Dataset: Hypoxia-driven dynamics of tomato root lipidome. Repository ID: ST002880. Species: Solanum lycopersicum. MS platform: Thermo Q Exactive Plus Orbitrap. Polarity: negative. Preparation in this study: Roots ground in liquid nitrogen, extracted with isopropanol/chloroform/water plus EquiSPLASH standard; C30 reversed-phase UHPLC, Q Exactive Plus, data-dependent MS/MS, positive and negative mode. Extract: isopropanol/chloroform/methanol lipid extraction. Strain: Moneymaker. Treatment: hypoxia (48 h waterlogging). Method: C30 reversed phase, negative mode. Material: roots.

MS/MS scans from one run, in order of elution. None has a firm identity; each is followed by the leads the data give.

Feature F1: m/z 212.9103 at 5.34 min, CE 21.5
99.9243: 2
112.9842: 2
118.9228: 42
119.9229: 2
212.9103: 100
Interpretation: Likely inorganic or metal-containing ion. Confidence 0.80.

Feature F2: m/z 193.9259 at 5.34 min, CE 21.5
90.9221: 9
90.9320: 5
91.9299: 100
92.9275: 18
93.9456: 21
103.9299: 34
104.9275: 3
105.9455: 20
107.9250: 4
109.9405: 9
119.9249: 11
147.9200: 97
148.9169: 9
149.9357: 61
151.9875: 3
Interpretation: Likely inorganic or metal-containing ion. Confidence 0.80.

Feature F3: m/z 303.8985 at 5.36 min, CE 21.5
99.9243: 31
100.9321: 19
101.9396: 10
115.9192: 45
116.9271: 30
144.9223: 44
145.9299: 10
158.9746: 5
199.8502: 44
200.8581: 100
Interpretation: Likely inorganic or metal-containing ion. Confidence 0.80.

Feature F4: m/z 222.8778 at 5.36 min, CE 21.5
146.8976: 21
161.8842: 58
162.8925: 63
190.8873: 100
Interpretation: Likely inorganic or metal-containing ion. Confidence 0.80.

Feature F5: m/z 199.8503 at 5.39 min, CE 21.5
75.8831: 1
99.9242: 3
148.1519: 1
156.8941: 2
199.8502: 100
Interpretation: Likely inorganic or metal-containing ion. Confidence 0.65.

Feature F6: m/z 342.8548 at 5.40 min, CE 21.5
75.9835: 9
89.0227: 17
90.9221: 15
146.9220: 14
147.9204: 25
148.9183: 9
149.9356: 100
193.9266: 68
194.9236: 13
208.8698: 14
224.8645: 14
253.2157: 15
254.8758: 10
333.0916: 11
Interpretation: Likely inorganic or metal-containing ion. Confidence 0.80.

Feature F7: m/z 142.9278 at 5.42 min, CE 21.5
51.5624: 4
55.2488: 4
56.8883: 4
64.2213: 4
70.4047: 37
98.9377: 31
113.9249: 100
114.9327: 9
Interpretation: Likely inorganic or metal-containing ion. This scan alone may not settle the call. Confidence 0.78.

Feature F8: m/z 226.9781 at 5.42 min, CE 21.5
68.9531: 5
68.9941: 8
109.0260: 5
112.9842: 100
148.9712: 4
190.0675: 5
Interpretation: Likely inorganic or metal-containing ion. Confidence 0.80.

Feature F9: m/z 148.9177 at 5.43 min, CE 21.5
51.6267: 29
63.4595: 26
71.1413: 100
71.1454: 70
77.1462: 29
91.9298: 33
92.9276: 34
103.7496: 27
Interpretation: Likely inorganic or metal-containing ion. This scan alone may not settle the call. Confidence 0.78.

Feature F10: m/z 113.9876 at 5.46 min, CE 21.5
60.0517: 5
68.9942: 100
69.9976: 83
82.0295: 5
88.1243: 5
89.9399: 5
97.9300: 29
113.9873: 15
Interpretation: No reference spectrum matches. No formula scored well. Precursor loses CO2 to 69.9976. The spectrum may be mixed.

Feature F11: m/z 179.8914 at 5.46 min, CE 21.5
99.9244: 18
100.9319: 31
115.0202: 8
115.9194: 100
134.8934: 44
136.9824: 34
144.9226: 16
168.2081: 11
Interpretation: Likely inorganic or metal-containing ion. Confidence 0.80.

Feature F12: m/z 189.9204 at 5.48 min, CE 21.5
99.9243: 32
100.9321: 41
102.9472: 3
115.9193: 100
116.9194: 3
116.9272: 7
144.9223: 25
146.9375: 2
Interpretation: Likely inorganic or metal-containing ion. Confidence 0.80.

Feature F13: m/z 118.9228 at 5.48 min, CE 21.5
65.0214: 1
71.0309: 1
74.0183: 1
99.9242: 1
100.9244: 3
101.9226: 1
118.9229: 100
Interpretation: Likely inorganic or metal-containing ion. This scan alone may not settle the call. Confidence 0.78.

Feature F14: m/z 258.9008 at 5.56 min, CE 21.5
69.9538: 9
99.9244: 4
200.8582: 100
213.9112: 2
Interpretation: Likely inorganic or metal-containing ion. This scan alone may not settle the call. Confidence 0.78.

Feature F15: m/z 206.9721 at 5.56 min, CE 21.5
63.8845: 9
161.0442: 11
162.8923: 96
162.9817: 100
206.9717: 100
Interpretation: Likely inorganic or metal-containing ion. This scan alone may not settle the call. Confidence 0.78.

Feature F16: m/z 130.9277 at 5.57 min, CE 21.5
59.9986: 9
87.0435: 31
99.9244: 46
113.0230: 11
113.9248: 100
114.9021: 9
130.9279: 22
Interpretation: Likely inorganic or metal-containing ion. Confidence 0.80.
